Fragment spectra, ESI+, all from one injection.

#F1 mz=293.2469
strong (>30%): 81.0698 [C6H9+] 95.0856 [C7H11+] 109.1009 [C8H13+]
medium (5-30%): 67.0553 79.0545 [C6H7+] 93.0694 [C7H9+] 107.0855 [C8H11+] 121.1007 [C9H13+] 131.0857 [C10H11+] 135.1158 [C10H15+]
Annotation: Tentatively the lipid FA 18:3 methyl ester (C19H32O2, [M+H]+). Confidence 0.82. Retention time: 7.5 min.

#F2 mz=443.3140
strong (>30%): 151.0747 [C9H11O2+]
medium (5-30%): 95.0853 [C7H11+] 123.0422 123.0801 [C8H11O+] 149.0962 [C10H13O+] 152.0789 165.0915 [C10H13O2+] 177.0902 [C11H13O2+] 191.1066 [C12H15O2+] 205.1227 [C13H17O2+]
Annotation: [M+H]+ of C28H42O4; a weak lead is CC(=CCCC1(C)CCc2c(C)c(O)cc(C)c2O1)CCC=C(C)CCCC(C)C(=O)O or something close to it. Confidence 0.51. Retention time: 7.8 min.
Candidates for C28H42O4 [M+H]+, with the chance of each: CC(=CCCC1(C)CCc2c(C)c(O)cc(C)c2O1)CCC=C(C)CCCC(C)C(=O)O: 0.08; COc1cc(C)c2c(c1)CCC(C)(CCC=C(C)CCC=C(C)CCCC(C)C(=O)O)O2: 0.08; CC(=CCCC1(C)CCc2cc(O)c(C)c(C)c2O1)CCC=C(C)CCCC(C)C(=O)O (in silico): 0.07; COC(=O)C(C)CCCC(C)=CCCC(C)=CCCC1(C)CCc2cc(O)cc(C)c2O1: 0.04; none of these: 0.73

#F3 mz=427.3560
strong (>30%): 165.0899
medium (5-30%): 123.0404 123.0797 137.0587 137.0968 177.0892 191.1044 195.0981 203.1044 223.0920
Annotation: Tentative composition C29H47O2+. Retention time: 8.2 min.

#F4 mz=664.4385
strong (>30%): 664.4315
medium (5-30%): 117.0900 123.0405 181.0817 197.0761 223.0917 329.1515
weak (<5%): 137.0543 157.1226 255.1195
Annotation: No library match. No confident formula. Small ions: 157.1226 C9H17O2+. Retention time: 9.0 min.

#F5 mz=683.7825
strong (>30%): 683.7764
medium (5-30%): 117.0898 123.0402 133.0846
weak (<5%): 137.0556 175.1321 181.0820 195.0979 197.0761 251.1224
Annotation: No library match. No confident formula. Retention time: 9.2 min.

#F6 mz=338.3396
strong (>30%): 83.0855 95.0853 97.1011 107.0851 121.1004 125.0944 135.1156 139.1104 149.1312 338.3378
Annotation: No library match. No confident formula. Small ions: 121.1004 C9H13+, 107.0851 C8H11+, 97.1011 C7H13+, 95.0853 C7H11+, 83.0855 C6H11+. Retention time: 9.2 min.

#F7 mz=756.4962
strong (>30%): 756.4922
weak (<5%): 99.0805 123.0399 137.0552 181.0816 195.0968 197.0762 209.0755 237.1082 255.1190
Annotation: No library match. No confident formula. Small ions: 99.0805 C6H11O+. Retention time: 9.6 min.

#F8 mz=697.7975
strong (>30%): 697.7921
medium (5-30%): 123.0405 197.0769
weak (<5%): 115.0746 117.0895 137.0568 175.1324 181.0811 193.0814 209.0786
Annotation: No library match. No confident formula. Retention time: 9.7 min.

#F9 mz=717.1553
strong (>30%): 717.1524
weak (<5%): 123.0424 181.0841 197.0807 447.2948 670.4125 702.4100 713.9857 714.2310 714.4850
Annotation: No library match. No confident formula. Retention time: 9.9 min.

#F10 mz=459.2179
strong (>30%): 123.0408 [C5H8NaO2+] 137.0576 [C6H10NaO2+] 181.0827 [C8H14NaO3+] 183.0615 195.0974 197.0769 253.1392 255.1189 [C11H20NaO5+] 269.1332
medium (5-30%): 251.1239 [C12H20NaO4+]
Annotation: Tentative composition C20H36NaO10+. Another ion of the same compound would help confirm this. Confidence 0.71. Retention time: 10.3 min.

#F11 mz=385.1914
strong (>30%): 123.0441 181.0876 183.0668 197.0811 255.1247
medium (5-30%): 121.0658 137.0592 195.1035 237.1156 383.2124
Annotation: Probably not a sample metabolite as such: calcium adduct ion, CaC17H33N2O3S+. Confidence 0.59. Retention time: 10.6 min.

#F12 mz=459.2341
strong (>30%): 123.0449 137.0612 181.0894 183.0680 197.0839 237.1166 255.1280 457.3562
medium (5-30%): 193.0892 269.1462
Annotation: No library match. No confident formula. Retention time: 10.9 min.

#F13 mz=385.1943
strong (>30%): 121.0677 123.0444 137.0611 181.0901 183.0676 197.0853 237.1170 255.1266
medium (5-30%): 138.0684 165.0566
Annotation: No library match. No confident formula. Small ions: 123.0444 C7H7O2+. Retention time: 11.2 min.

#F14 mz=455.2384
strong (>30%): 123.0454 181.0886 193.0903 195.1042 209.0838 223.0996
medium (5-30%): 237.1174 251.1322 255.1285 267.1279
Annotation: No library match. No confident formula. Retention time: 11.4 min.

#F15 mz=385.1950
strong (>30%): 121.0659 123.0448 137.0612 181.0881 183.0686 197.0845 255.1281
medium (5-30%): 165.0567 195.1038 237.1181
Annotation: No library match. No confident formula. Small ions: 123.0448 C7H7O2+. Retention time: 11.7 min.

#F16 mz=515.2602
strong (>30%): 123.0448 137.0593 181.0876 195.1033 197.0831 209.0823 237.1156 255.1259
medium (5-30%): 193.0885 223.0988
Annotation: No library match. No confident formula. Small ions: 123.0448 C7H7O2+. Retention time: 11.9 min.

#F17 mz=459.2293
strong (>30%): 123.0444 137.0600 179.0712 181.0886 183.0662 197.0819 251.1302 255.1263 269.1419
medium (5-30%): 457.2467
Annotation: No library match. No confident formula. Small ions: 123.0444 C7H7O2+. Retention time: 11.9 min.

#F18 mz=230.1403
strong (>30%): 107.0616 124.0870 [C6H10N3+] 148.0878 [C8H10N3+ (C4H6N2 lost)] 230.1412 [C12H16N5+ precursor]
medium (5-30%): 149.0843 172.0888 189.1133 [C10H13N4+ (C2H3N lost)]
weak (<5%): 118.9681 125.0878 131.0611 [C8H7N2+ (C4H9N3 lost)]
Annotation: Tentative composition C12H16N5+. A better scan would help confirm this. Confidence 0.81. Retention time: 12.2 min.

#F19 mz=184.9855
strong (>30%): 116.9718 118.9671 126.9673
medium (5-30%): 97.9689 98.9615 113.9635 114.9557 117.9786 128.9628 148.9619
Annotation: Reads as inorganic or metal-containing ion. Confidence 0.80. Retention time: 12.3 min.

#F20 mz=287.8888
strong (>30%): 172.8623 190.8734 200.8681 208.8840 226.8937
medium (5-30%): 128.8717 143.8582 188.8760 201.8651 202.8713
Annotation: Reads as inorganic or metal-containing ion. Confidence 0.80. Retention time: 12.5 min.

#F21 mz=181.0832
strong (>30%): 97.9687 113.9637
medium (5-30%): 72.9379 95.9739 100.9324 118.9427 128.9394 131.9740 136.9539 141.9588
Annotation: Reads as inorganic or metal-containing ion. Confidence 0.80. Retention time: 12.5 min.

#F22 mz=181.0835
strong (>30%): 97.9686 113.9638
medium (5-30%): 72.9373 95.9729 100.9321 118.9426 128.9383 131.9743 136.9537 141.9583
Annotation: Reads as inorganic or metal-containing ion. Confidence 0.80. Retention time: 12.5 min.

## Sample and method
Source: Mus musculus
Acquired on: maXis
Preparation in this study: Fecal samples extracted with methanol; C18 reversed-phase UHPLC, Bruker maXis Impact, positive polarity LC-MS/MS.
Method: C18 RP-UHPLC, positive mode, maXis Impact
Extract: methanol
Material: feces
Study: SEED Mouse Fecal
Repository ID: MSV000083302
